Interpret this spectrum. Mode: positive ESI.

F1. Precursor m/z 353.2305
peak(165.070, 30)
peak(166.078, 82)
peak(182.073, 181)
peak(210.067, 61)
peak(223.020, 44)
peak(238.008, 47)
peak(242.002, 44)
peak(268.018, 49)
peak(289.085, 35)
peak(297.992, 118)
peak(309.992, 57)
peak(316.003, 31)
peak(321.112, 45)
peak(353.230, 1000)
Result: No annotation. Retention time: 5.0 min.

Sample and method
Organism: Mus musculus
Instrument: Q Exactive
Preparation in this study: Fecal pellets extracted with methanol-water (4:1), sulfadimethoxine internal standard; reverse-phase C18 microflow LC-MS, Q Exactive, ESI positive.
Sample: method: C18 reverse phase, ESI positive, Q Exactive, microflow; extract: methanol-water (4:1); material: feces
Project: 09182020 Mouse diet study microflow
Accession: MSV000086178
